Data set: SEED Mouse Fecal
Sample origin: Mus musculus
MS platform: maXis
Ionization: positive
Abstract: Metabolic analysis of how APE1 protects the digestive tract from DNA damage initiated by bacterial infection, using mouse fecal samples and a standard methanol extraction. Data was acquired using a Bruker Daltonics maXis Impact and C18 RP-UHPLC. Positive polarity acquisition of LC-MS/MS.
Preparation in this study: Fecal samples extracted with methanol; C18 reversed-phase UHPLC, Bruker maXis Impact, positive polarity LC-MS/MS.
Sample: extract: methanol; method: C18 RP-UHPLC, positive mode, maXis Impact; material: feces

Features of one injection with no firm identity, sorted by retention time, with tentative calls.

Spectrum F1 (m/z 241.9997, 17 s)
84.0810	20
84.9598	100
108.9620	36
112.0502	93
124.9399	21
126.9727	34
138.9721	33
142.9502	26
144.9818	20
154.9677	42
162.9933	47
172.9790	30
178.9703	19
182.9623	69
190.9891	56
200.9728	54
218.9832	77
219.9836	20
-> Likely inorganic or metal-containing ion.

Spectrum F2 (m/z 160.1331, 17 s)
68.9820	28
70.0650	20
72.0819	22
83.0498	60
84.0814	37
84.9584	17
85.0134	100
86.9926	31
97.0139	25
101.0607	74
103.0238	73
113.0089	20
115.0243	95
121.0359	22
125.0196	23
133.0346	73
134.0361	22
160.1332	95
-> Tentative composition C8H18NO2+. Some main peaks are unassigned, so the spectrum may be mixed.

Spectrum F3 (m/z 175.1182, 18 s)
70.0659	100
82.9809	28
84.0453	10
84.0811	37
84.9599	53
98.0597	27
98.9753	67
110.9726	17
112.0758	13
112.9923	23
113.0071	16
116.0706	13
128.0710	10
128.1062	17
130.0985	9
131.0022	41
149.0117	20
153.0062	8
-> [M+H]+ of C6H14N4O2; best candidate, uncertain: Arginine, NC(N)=NCCCC(N)C(=O)O. Some main peaks are unassigned, so the spectrum may be mixed.

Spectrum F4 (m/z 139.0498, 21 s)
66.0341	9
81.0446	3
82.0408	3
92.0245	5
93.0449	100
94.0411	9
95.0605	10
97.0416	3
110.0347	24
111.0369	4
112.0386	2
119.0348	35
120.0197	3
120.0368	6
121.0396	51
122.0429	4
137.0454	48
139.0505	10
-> Likely Urocanic acid, O=C(O)C=Cc1cnc[nH]1 (C6H6N2O2, [M+H]+). Class: Azoles.
Peak assignments: 66.0341 C4H4N+; 93.0449 C5H5N2+; 95.0605 C5H7N2+; 121.0396 C6H5N2O+
Chance of each structure for C6H6N2O2 [M+H]+: Urocanic acid, O=C(O)C=Cc1cnc[nH]1: 83%; 2-(1H-pyrimidin-6-ylidene)acetic acid, O=C(O)C=C1C=CN=CN1: 6%; other: 11%

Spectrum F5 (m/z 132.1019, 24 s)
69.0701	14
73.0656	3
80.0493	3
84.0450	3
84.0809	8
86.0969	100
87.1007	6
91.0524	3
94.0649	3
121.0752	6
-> Tentatively Leucine, CC(C)CC(N)C(=O)O or a related isomer (C6H13NO2, [M+H]+). Class: Carboxylic acids and derivatives.
Peak assignments: 69.0701 C5H9+; 84.0809 C5H10N+; 86.0969 C5H12N+
Chance of each structure for C6H13NO2 [M+H]+: Leucine, CC(C)CC(N)C(=O)O: 62%; Isoleucine, CCC(C)C(N)C(=O)O: 5%; other: 33%

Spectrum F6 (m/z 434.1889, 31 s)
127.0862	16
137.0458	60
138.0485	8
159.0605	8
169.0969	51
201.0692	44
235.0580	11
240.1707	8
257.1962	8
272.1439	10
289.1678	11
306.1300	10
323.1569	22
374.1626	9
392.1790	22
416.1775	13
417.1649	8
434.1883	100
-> C17H32N5O4S2+; most likely C17H31N5O4S2 as [M+H]+. No structure assigned. This scan alone may not settle the call.
Peak assignments: 127.0862 C6H11N2O+; 169.0969 C8H13N2O2+; 240.1707 C12H22N3O2+; 257.1962 C12H25N4O2+; 272.1439 C12H22N3O2S+; 306.1300 C12H24N3O2S2+; 323.1569 C12H27N4O2S2+; 374.1626 C15H28N5O2S2+; 392.1790 C15H30N5O3S2+; 416.1775 C17H30N5O3S2+; 417.1649 C17H29N4O4S2+; 434.1883 precursor

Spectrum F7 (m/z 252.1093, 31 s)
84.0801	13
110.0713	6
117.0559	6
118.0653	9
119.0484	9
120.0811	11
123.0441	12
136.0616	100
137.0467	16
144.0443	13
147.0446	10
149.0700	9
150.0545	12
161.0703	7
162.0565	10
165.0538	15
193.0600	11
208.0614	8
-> C10H14N5O3+; most likely C10H13N5O3 as [M+H]+. No structure assigned. This scan alone may not settle the call.
Peak assignments: 84.0801 C5H10N+; 110.0713 C5H8N3+; 117.0559 C5H9O3+; 118.0653 C8H8N+; 120.0811 C8H10N+; 123.0441 C7H7O2+; 136.0616 C5H6N5+; 149.0700 C8H9N2O+; 150.0545 C8H8NO2+; 161.0703 C9H9N2O+; 193.0600 C9H9N2O3+
Chance of each structure for C10H13N5O3 [M+H]+: cordycepin, Nc1ncnc2c1ncn2C1OC(CO)CC1O: 30%; Deoxyadenosine, Nc1ncnc2c1ncn2C1CC(O)C(CO)O1: 6%; 5'-deoxyadenosine, CC1OC(n2cnc3c(N)ncnc32)C(O)C1O: 5%; other: 59%

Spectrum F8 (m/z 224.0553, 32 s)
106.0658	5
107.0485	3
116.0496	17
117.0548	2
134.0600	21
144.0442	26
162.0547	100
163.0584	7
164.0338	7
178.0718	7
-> C10H10NO5+; most likely C10H9NO5 as [M+H]+. No structure assigned. This scan alone may not settle the call.
Peak assignments: 106.0658 C7H8N+; 116.0496 C8H6N+; 134.0600 C8H8NO+; 144.0442 C9H6NO+; 162.0547 C9H8NO2+; 164.0338 C8H6NO3+
Chance of each structure for C10H9NO5 [M+H]+: 2,3-dihydro-3,5-dihydroxy-2-oxo-3-indoleacetic acid, O=C(O)CC1(O)C(=O)Nc2ccc(O)cc21: 37%; other: 63%

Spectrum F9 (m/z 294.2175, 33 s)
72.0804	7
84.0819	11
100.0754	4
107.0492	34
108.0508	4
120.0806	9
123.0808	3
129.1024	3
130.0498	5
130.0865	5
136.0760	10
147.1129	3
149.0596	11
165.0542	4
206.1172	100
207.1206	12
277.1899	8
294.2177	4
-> Tentative composition C16H28N3O2+.
Peak assignments: 72.0804 C4H10N+; 84.0819 C5H10N+; 100.0754 C5H10NO+; 107.0492 C7H7O+; 120.0806 C8H10N+; 130.0865 C6H12NO2+; 136.0760 C8H10NO+; 149.0596 C9H9O2+; 206.1172 C12H16NO2+; 277.1899 C16H25N2O2+; 294.2177 precursor
Chance of each structure for C16H27N3O2 [M+H]+: NCCCCNCCCNC(=O)CCc1ccc(O)cc1 (in silico): 14%; other: 86%

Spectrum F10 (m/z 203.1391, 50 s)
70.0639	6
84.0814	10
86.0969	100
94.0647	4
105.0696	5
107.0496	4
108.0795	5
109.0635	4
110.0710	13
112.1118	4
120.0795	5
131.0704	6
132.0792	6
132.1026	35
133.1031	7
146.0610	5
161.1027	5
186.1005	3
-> The ion is C9H19N2O3+. This scan alone may not settle the call.
Peak assignments: 70.0639 C4H8N+; 84.0814 C5H10N+; 86.0969 C5H12N+; 105.0696 C8H9+; 107.0496 C7H7O+; 108.0795 C7H10N+; 109.0635 C7H9O+; 120.0795 C8H10N+; 131.0704 C6H11O3+; 132.0792 C9H10N+; 132.1026 C6H14NO2+
Chance of each structure for C9H18N2O3 [M+H]+: Ala-Ile, CCC(C)C(NC(=O)C(C)N)C(=O)O: 11%; Ala-Leu, CC(C)CC(NC(=O)C(C)N)C(=O)O: 6%; other: 83%

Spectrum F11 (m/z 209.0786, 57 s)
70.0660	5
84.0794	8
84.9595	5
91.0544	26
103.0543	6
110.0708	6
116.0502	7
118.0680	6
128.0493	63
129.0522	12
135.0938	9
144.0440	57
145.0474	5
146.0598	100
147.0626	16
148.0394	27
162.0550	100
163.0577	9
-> Tentative composition C11H13O4+. This spectrum alone may not be enough to confirm it. Some main peaks are unassigned, so the spectrum may be mixed.

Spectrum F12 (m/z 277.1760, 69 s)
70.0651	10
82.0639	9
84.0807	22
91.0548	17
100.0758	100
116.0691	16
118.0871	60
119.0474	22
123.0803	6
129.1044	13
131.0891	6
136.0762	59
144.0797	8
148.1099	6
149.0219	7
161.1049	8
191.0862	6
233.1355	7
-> C12H25N2O5+; most likely C12H24N2O5 as [M+H]+. No structure assigned. This scan alone may not settle the call.
Peak assignments: 70.0651 C4H8N+; 82.0639 C5H8N+; 84.0807 C5H10N+; 91.0548 C7H7+; 100.0758 C5H10NO+; 116.0691 C5H10NO2+; 118.0871 C5H12NO2+; 119.0474 C8H7O+; 123.0803 C8H11O+; 136.0762 C8H10NO+; 144.0797 C10H10N+; 148.1099 C10H14N+; 149.0219 C8H5O3+; 233.1355 C11H21O5+

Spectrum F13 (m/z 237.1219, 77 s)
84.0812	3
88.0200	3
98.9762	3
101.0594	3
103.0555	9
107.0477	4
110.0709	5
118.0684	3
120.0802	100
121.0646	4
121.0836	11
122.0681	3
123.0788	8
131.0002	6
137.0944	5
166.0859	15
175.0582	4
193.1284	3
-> Tentatively Ala-phe, CC(N)C(=O)NC(Cc1ccccc1)C(=O)O or a related isomer (C12H16N2O3, [M+H]+).
Peak assignments: 103.0555 C8H7+; 120.0802 C8H10N+; 123.0788 C8H11O+; 137.0944 C9H13O+; 166.0859 C9H12NO2+
Chance of each structure for C12H16N2O3 [M+H]+: Ala-phe, CC(N)C(=O)NC(Cc1ccccc1)C(=O)O: 69%; other: 31%

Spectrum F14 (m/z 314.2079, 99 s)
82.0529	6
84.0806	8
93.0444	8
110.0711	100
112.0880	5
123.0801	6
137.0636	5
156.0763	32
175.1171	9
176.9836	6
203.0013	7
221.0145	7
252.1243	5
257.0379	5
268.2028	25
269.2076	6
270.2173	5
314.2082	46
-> The ion is C15H28N3O4+. This scan alone may not settle the call.
Peak assignments: 84.0806 C5H10N+; 93.0444 C5H5N2+; 110.0711 C5H8N3+; 123.0801 C8H11O+; 156.0763 C6H10N3O2+; 268.2028 C14H26N3O2+; 270.2173 C14H28N3O2+; 314.2082 precursor

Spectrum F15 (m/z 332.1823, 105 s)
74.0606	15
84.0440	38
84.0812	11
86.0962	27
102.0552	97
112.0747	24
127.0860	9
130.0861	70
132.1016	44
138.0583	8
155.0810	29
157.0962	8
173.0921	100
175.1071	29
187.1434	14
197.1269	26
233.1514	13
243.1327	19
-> C14H26N3O6+; most likely C14H25N3O6 as [M+H]+. No structure assigned.
Peak assignments: 74.0606 C3H8NO+; 84.0440 C4H6NO+; 84.0812 C5H10N+; 86.0962 C5H12N+; 102.0552 C4H8NO2+; 112.0747 C6H10NO+; 127.0860 C6H11N2O+; 130.0861 C6H12NO2+; 132.1016 C6H14NO2+; 155.0810 C7H11N2O2+; 157.0962 C7H13N2O2+; 173.0921 C7H13N2O3+; 175.1071 C7H15N2O3+; 187.1434 C9H19N2O2+; 197.1269 C10H17N2O2+; 243.1327 C11H19N2O4+

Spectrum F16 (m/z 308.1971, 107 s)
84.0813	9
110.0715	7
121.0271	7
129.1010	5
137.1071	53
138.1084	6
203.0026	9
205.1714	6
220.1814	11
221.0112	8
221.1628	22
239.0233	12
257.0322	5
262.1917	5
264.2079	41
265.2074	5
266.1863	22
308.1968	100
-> C16H26N3O3+; most likely C16H25N3O3 as [M+H]+. No structure assigned. Class: Carboxylic acids and derivatives. This scan alone may not settle the call.
Peak assignments: 84.0813 C5H10N+; 110.0715 C5H8N3+; 121.0271 C7H5O2+; 129.1010 C6H13N2O+; 137.1071 C8H13N2+; 205.1714 C13H21N2+; 220.1814 C13H22N3+; 221.1628 C13H21N2O+; 262.1917 C15H24N3O+; 264.2079 C15H26N3O+; 266.1863 C14H24N3O2+; 308.1968 precursor

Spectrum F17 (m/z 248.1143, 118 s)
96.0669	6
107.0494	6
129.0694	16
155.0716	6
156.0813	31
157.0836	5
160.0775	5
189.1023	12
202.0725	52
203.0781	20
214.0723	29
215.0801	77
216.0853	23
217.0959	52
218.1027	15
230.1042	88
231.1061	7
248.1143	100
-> C11H14N5O2+; most likely C11H13N5O2 as [M+H]+. No structure assigned. This scan alone may not settle the call.
Peak assignments: 107.0494 C7H7O+; 202.0725 C9H8N5O+; 214.0723 C10H8N5O+; 218.1027 C10H12N5O+; 230.1042 C11H12N5O+; 248.1143 precursor
Chance of each structure for C11H13N5O2 [M+H]+: CC(CO)c1cn2c3nc[nH]c3c(=O)n(C)c2n1 (in silico): 10%; other: 90%

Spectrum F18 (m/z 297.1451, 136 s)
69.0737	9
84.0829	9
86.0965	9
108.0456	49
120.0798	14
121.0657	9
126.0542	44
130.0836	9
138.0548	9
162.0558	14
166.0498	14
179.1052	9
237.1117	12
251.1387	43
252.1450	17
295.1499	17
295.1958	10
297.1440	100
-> C14H21N2O5+; most likely C14H20N2O5 as [M+H]+. No structure assigned. This scan alone may not settle the call.
Peak assignments: 86.0965 C5H12N+; 108.0456 C6H6NO+; 120.0798 C8H10N+; 121.0657 C8H9O+; 126.0542 C6H8NO2+; 138.0548 C7H8NO2+; 162.0558 C9H8NO2+; 166.0498 C8H8NO3+; 179.1052 C11H15O2+; 237.1117 C13H17O4+; 251.1387 C13H19N2O3+; 297.1440 precursor

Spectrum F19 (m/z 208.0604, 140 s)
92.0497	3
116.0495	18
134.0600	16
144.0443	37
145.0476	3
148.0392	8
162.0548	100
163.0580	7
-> The ion is C10H10NO4+. Class: Indoles and derivatives. This scan alone may not settle the call.
Peak assignments: 116.0495 C8H6N+; 134.0600 C8H8NO+; 144.0443 C9H6NO+; 148.0392 C8H6NO2+; 162.0548 C9H8NO2+

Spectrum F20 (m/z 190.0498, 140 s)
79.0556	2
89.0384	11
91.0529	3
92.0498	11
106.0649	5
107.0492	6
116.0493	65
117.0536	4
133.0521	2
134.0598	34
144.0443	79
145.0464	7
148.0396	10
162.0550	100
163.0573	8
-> Likely metal adduct ion.

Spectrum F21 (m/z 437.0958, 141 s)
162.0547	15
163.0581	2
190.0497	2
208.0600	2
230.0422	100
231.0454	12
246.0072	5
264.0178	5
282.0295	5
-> Tentative composition C20H18N2NaO8+.
Peak assignments: 162.0547 C9H8NO2+

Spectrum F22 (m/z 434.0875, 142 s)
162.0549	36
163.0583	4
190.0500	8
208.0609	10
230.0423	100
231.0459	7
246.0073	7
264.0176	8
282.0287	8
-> Tentative formulas, best first: C20H20NO8S+ (100% of fragment height).

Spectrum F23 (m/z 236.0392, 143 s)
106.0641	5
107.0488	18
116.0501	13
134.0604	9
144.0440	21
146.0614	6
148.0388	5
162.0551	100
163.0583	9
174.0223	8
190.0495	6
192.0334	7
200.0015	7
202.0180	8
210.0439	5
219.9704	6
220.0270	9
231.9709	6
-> Tentative formulas, best first: C11H10NO3S+ (63% of fragment height).

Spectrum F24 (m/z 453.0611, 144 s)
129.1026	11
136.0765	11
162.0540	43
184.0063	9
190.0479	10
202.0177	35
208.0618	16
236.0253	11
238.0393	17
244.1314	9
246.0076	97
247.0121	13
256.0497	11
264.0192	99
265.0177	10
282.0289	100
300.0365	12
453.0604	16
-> Tentative formulas, best first: C14H17N2O15+ (90% of fragment height); C15H21N2O10S2+ (94% of fragment height).

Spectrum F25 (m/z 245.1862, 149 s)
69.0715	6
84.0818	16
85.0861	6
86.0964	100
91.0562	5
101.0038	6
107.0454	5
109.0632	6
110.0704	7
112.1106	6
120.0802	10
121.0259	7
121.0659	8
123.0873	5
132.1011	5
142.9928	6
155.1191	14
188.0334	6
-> C12H25N2O3+; most likely C12H24N2O3 as [M+H]+. No structure assigned.
Peak assignments: 84.0818 C5H10N+; 86.0964 C5H12N+; 107.0454 C2H7N2O3+; 109.0632 C7H9O+; 112.1106 C7H14N+; 120.0802 C8H10N+; 121.0659 C8H9O+; 132.1011 C6H14NO2+; 155.1191 C8H15N2O+
